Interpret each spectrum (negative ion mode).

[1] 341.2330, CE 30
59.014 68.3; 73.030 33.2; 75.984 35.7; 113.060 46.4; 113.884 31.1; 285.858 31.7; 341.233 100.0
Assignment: Best ion formula, uncertain: C19H33O5-. (p = 0.65) The spectrum may be mixed. RT = 11.7 min.
Annotated peaks: 341.233 C19H33O5- (precursor); 113.060 C6H9O2-; 73.030 C3H5O2-; 59.014 C2H3O2-

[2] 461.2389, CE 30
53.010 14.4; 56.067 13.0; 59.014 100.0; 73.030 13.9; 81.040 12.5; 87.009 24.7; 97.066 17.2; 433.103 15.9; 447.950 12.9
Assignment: Best ion formula, uncertain: C22H37O10-. (p = 0.62) The spectrum may be mixed. RT = 11.6 min.
Annotated peaks: 97.066 C6H9O-; 87.009 C3H3O3-; 73.030 C3H5O2-; 59.014 C2H3O2-

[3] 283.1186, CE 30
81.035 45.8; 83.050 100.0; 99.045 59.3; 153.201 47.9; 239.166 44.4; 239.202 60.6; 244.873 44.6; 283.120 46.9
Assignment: Best ion formula, uncertain: C14H19O6-. This scan alone may not settle the call. (p = 0.83) The spectrum may be mixed. RT = 11.7 min.
Annotated peaks: 283.120 C14H19O6- (precursor); 99.045 C5H7O2-; 83.050 C5H7O-; 81.035 C5H5O-

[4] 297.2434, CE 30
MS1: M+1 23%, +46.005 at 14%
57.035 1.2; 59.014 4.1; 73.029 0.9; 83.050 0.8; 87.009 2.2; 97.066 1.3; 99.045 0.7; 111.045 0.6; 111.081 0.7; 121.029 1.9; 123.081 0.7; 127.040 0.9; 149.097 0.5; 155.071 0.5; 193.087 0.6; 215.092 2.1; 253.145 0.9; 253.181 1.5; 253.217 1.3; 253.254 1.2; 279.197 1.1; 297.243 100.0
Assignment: C18H33O3-; most likely C18H34O3 as [M-H]-. No structure assigned. (p = 0.80). RT = 11.6 min.
Annotated peaks: 297.243 C18H33O3- (precursor); 253.254 C17H33O- (CO2 lost); 253.217 C16H29O2- (C2H4O lost); 253.181 C15H25O3- (C3H8 lost); 155.071 C8H11O3-; 149.097 C10H13O-; 127.040 C6H7O3-; 123.081 C8H11O-; 111.081 C7H11O-; 111.045 C6H7O2-; 99.045 C5H7O2-; 97.066 C6H9O-; 87.009 C3H3O3-; 83.050 C5H7O-; 73.029 C3H5O2-; 59.014 C2H3O2-; 57.035 C3H5O-

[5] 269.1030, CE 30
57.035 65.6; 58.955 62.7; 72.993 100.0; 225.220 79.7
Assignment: Best ion formula, uncertain: C13H17O6-. (p = 0.86) The spectrum may be mixed. RT = 11.6 min.
Structure candidates for C12H16O4 [M+HCOO]-, most likely first: benzyl (2R)-2,3-dihydroxy-3-methylbutanoate, CC(C)(O)C(O)C(=O)OCc1ccccc1, p=0.18; other, p=0.82
Annotated peaks: 72.993 C2HO3-; 57.035 C3H5O-

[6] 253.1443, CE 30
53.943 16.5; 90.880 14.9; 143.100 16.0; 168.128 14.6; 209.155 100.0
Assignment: C14H21O4-; most likely C14H22O4 as [M-H]-. No structure assigned. (p = 0.84) The spectrum may be mixed. RT = 11.6 min.
Structure candidates for C14H22O4 [M-H]-, most likely first: C=C1C(=O)OC(CCCCCCCC)C1C(=O)O, p=0.26; 4-methyl-2-octyl-5-oxo-2H-furan-3-carboxylic acid, CCCCCCCCC1OC(=O)C(C)=C1C(=O)O, p=0.03; other, p=0.71
Annotated peaks: 209.155 C13H21O2- (CO2 lost)

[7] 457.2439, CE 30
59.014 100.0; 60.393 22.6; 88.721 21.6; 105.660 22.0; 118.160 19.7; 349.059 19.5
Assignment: Best ion formula, uncertain: C23H37O9-. This scan alone may not settle the call. Much of the strong signal is not assigned to this ion. The spectrum may be mixed. RT = 11.6 min

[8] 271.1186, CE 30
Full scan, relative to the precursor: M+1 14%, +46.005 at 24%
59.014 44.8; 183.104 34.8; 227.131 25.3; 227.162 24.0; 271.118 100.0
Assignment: Best ion formula, uncertain: C13H19O6-. (p = 0.89). RT = 11.6 min.
Annotated peaks: 271.118 C13H19O6- (precursor); 183.104 C10H15O3- (C3H4O3 lost); 59.014 C2H3O2-

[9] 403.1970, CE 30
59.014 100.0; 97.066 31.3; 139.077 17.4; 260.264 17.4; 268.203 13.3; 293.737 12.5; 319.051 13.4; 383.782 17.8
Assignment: Best ion formula, uncertain: C19H31O9-. (p = 0.61) The spectrum may be mixed. RT = 11.6 min.
Annotated peaks: 139.077 C8H11O2-; 97.066 C6H9O-; 59.014 C2H3O2-

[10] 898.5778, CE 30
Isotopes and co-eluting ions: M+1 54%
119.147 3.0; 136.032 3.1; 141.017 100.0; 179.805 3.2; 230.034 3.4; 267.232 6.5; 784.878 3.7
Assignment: Best ion formula, uncertain: C46H86NNaO12P-. Another ion of the same compound would help confirm this. (p = 0.61). RT = 11.7 min.
Annotated peaks: 141.017 C4H6NaO4-

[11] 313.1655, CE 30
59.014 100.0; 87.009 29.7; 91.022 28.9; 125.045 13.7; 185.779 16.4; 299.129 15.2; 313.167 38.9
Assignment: Best ion formula, uncertain: C16H25O6-. This scan alone may not settle the call. (p = 0.87) The spectrum may be mixed. RT = 11.7 min.
Annotated peaks: 313.167 C16H25O6- (precursor); 125.045 C3H9O5-; 87.009 C3H3O3-; 59.014 C2H3O2-

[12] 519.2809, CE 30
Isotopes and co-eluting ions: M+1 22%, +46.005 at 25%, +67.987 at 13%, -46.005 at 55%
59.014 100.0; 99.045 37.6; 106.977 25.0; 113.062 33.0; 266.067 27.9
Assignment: Best ion formula, uncertain: C25H43O11-. This scan alone may not settle the call. (p = 0.81). RT = 11.6 min.
Annotated peaks: 113.062 C6H9O2-; 99.045 C5H7O2-; 59.014 C2H3O2-

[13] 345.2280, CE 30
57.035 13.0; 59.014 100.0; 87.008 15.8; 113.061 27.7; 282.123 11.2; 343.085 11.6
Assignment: Best ion formula, uncertain: C18H33O6-. (p = 0.85) The spectrum may be mixed. RT = 11.6 min.
Annotated peaks: 113.061 C6H9O2-; 87.008 C3H3O3-; 59.014 C2H3O2-; 57.035 C3H5O-

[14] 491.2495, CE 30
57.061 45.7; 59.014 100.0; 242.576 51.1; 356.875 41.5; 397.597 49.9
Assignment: Best ion formula, uncertain: C23H39O11-. Another ion of the same compound would help confirm this. Much of the strong signal is not assigned to this ion. The spectrum may be mixed. RT = 11.6 min

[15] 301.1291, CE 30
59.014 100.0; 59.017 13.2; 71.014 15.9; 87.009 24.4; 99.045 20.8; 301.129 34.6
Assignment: Best ion formula, uncertain: C14H21O7-. (p = 0.87) The spectrum may be mixed. RT = 11.7 min.
Annotated peaks: 301.129 C14H21O7- (precursor); 99.045 C5H7O2-; 87.009 C3H3O3-; 71.014 C3H3O2-; 59.014 C2H3O2-

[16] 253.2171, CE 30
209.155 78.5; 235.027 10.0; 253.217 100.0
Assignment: Ion formula C16H29O2-; adduct and structure open. This scan alone may not settle the call. (p = 0.98) The spectrum may be mixed. RT = 11.6 min.
Annotated peaks: 253.217 C16H29O2- (precursor); 209.155 C13H21O2- (C3H8 lost)

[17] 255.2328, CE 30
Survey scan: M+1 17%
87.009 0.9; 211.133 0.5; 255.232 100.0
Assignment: Best ion formula, uncertain: C16H31O2-. This scan alone may not settle the call. RT = 11.7 min

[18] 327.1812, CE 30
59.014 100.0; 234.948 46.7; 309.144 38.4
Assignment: Best ion formula, uncertain: C17H27O6-. (p = 0.61) The spectrum may be mixed. RT = 11.6 min.
Annotated peaks: 59.014 C2H3O2-

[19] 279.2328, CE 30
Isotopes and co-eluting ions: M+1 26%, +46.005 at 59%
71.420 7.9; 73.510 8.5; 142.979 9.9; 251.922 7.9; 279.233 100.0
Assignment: Best ion formula, uncertain: C18H31O2-. This scan alone may not settle the call. RT = 11.6 min

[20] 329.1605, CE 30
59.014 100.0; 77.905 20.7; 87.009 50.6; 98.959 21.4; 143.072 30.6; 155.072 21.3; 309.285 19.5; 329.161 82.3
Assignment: Best ion formula, uncertain: C16H25O7-. This scan alone may not settle the call. (p = 0.88) The spectrum may be mixed. RT = 11.7 min.
Annotated peaks: 329.161 C16H25O7- (precursor); 143.072 C7H11O3-; 87.009 C3H3O3-; 59.014 C2H3O2-

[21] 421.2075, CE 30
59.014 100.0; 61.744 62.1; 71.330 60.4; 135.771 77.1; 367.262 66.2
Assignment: Best ion formula, uncertain: C19H33O10-. This scan alone may not settle the call. Much of the strong signal is not assigned to this ion. The spectrum may be mixed. RT = 11.6 min

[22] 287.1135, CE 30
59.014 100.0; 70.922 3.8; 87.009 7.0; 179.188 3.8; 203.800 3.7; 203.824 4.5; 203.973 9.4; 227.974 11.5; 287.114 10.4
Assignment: Best ion formula, uncertain: C13H19O7-. (p = 0.56) The spectrum may be mixed. RT = 11.6 min.
Annotated peaks: 287.114 C13H19O7- (precursor); 87.009 C3H3O3-; 59.014 C2H3O2-

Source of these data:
MS platform: Thermo Orbitrap ID-X Tribrid
Sample: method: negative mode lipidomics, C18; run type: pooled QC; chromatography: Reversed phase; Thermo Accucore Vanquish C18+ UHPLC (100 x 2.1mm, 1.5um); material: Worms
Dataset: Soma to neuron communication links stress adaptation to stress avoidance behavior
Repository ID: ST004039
